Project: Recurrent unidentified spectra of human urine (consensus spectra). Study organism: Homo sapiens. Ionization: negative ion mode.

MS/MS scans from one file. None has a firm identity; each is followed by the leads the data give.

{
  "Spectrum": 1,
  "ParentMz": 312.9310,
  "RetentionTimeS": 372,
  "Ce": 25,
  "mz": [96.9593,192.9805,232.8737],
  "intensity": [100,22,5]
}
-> Likely inorganic or metal-containing ion. (p = 0.80)

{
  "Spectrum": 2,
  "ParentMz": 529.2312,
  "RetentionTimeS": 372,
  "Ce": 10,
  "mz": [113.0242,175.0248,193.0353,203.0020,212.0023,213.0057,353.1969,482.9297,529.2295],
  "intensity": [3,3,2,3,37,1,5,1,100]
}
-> Neutral losses: C6H8O6 to 353.1969. Low-mass fragments fit 113.0242 C5H5O3-. No formula scored well. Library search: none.

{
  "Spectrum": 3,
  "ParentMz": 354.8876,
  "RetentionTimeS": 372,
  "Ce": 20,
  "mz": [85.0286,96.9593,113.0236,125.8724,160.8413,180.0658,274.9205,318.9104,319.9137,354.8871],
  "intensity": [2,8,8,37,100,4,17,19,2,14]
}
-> Likely inorganic or metal-containing ion. (p = 0.80)

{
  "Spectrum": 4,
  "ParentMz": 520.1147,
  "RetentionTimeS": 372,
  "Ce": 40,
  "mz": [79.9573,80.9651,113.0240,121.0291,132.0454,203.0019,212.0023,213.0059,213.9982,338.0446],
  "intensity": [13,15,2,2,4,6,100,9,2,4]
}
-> Candidate ion formulas, none certain: C20H26NO13S- 0.13. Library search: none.

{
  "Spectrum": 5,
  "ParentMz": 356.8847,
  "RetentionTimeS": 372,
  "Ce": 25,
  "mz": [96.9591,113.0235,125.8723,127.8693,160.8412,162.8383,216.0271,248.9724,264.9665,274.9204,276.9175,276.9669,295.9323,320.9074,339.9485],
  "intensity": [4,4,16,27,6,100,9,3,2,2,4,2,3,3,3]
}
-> Likely inorganic or metal-containing ion. (p = 0.80)

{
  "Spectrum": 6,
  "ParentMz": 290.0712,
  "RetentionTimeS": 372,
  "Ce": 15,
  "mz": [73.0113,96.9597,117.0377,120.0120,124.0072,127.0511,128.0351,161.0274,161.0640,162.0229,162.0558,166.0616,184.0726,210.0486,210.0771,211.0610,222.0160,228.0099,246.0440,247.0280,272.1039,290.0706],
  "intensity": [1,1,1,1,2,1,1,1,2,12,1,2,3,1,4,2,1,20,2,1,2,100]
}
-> Ion formula probably C11H16NO6S-. (p = 0.55).
Peaks:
  m/z 73.0113 C3H5S-
  m/z 117.0377 C5H9OS-
  m/z 120.0120 C3H6NO2S-
  m/z 124.0072 C2H6NO3S-
  m/z 128.0351 C5H6NO3-
  m/z 161.0274 C6H9O3S-
  m/z 161.0640 C7H13O2S-
  m/z 162.0229 C5H8NO3S-
  m/z 162.0558 C9H8NO2-
  m/z 210.0771 C10H12NO4-
  m/z 211.0610 C10H11O5-
  m/z 228.0099 C9H8O5S-•
  m/z 246.0440 C9H12NO5S-
  m/z 247.0280 C9H11O6S-
  m/z 290.0706 C11H16NO6S- (precursor)
Possible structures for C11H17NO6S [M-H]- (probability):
  CC(=O)NC(CSCCC(=O)COC(C)=O)C(=O)O (30%)
  CC(=O)NC(CS)C(=O)OC(=O)CCC(C)C(=O)O (5%)
  CC(=O)NC(CSC(C(C)=O)C(C)C(=O)O)C(=O)O (3%)
  other (62%)

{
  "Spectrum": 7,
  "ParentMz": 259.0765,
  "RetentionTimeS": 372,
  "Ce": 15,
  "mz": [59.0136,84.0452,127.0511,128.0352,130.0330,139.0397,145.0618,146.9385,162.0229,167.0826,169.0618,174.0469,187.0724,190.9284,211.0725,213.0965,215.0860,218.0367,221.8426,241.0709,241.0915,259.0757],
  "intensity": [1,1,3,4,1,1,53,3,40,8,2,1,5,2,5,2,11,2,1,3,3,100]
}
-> Neutral losses: CO2 to 215.0860. Candidate ion formulas, none certain: C10H15N2O4S- 0.60. Top candidate: [M-H]- of C10H16N2O4S. Under C10H15N2O4S-: peaks explained: 215.0860 C9H15N2O2S-, 211.0725 C9H11N2O4-, 187.0724 C7H11N2O4-, 167.0826 C8H11N2O2-, 162.0229 C5H8NO3S-, 145.0618 C5H9N2O3-, 128.0352 C5H6NO3-, 127.0511 C5H7N2O2-. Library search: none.

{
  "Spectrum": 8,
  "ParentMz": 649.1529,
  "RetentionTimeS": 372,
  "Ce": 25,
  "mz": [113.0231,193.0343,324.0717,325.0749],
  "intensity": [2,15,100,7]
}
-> Possibly a dimer of the ion at 324.0717. Candidate ion formulas, none certain: C28H29N2O16- 0.21. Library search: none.

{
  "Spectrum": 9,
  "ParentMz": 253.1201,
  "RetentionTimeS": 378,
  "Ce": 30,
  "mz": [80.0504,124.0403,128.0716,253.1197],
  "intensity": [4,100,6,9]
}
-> Ion formula probably C12H17N2O4-. (p = 0.53).
Peaks:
  m/z 80.0504 C5H6N-
  m/z 124.0403 C6H6NO2-
  m/z 128.0716 C6H10NO2-
  m/z 253.1197 C12H17N2O4- (precursor)
Possible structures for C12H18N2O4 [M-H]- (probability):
  Pyridosine, Cc1cc(=O)c(O)cn1CCCCC(N)C(=O)O (25%)
  pyrraline, NC(CCCCn1c(C=O)ccc1CO)C(=O)O (11%)
  other (64%)

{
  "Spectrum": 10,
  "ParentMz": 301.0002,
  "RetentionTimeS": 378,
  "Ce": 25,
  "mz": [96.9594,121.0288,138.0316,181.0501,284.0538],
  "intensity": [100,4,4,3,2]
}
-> Likely inorganic or metal-containing ion. (p = 0.80)

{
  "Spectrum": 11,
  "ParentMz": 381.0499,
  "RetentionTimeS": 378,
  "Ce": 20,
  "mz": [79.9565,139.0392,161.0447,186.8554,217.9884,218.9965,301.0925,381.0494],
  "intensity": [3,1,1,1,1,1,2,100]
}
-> Neutral losses: SO3 to 301.0925, C6H10O5 to 218.9965. Candidate ion formulas, none certain: C13H17O11S- 0.53. Top candidate: [M-H]- of C13H18O11S. Under C13H17O11S-: fragments: 301.0925 C13H17O8-, 218.9965 C7H7O6S-, 161.0447 C6H9O5-, 139.0392 C7H7O3-. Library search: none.

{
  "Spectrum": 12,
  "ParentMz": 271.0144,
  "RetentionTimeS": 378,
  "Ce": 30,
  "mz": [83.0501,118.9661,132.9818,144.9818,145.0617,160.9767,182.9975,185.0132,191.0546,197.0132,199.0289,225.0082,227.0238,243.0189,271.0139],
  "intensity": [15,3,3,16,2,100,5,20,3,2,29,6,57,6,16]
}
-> Neutral losses: CO2 to 227.0238, C3H2O3 to 185.0132. Candidate ion formulas, none certain: C8H7N4O5S- 0.47; C7H11O9S- 0.23. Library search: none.

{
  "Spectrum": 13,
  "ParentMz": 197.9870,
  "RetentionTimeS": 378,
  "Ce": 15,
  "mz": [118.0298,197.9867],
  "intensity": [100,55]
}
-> Ion C7H4NO4S-, likely [M-H]- of C7H5NO4S; structure open. This scan alone may not settle the call. (p = 0.89).
Peaks:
  m/z 118.0298 C7H4NO-
  m/z 197.9867 C7H4NO4S- (precursor)

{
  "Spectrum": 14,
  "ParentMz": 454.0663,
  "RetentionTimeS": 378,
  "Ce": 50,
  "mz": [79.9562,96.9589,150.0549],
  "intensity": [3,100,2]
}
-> Likely inorganic or metal-containing ion. This scan alone may not settle the call. (p = 0.78)

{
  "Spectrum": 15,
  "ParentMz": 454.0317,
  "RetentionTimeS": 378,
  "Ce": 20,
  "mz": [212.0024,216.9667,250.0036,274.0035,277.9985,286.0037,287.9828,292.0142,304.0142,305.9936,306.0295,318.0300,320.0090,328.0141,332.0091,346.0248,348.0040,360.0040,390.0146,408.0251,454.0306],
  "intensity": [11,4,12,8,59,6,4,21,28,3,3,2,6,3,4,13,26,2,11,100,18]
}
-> Neutral losses: CH2O2 to 408.0251, CH2O2 + H2O to 390.0146, C6H8O6 to 277.9985. No formula scored well. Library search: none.

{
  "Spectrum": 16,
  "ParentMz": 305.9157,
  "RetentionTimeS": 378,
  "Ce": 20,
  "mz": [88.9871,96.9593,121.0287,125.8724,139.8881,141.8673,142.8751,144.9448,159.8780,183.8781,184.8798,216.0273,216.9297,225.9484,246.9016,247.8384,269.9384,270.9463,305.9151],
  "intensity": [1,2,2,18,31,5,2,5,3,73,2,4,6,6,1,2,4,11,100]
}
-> Likely inorganic or metal-containing ion. (p = 0.80)

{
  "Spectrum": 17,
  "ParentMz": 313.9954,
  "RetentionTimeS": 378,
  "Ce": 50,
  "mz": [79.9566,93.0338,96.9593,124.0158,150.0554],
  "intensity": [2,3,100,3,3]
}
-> Likely inorganic or metal-containing ion. (p = 0.80)

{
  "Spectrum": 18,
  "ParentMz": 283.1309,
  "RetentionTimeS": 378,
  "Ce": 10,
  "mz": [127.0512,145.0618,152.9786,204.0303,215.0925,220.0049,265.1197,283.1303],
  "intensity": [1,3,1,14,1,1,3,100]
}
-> Neutral losses: H2O to 265.1197. Candidate ion formulas, none certain: C13H19N2O5- 0.61. Top candidate: [M-H]- of C13H20N2O5. Under C13H19N2O5-: peaks explained: 265.1197 C13H17N2O4-, 145.0618 C5H9N2O3-, 127.0512 C5H7N2O2-. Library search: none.

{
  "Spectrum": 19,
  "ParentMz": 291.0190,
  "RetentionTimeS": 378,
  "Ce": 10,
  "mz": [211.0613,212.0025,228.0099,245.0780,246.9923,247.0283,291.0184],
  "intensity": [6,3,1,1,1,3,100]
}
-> Neutral losses: CO2 to 247.0283, SO3 to 211.0613. Candidate ion formulas, none certain: C11H7N4O4S- 0.18. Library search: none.

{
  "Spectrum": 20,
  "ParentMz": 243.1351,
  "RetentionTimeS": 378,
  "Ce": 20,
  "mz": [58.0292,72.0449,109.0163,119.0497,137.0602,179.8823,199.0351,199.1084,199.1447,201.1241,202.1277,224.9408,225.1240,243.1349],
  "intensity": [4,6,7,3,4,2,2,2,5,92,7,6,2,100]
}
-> Ion formula probably C11H19N2O4-. This scan alone may not settle the call. (p = 0.72).
Peaks:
  m/z 58.0292 C2H4NO-
  m/z 72.0449 C3H6NO-
  m/z 137.0602 C8H9O2-
  m/z 199.1447 C10H19N2O2-
  m/z 201.1241 C9H17N2O3-
  m/z 243.1349 C11H19N2O4- (precursor)

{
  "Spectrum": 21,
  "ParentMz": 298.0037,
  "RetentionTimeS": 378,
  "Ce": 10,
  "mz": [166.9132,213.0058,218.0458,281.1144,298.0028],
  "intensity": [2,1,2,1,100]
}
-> Ion formula probably C11H8NO7S-.

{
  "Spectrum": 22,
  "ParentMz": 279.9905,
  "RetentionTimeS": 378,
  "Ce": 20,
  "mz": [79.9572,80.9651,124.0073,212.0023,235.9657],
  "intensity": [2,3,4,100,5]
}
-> Ion formula probably C11H6NO6S-. Another ion of the same compound would help confirm this. (p = 0.61)
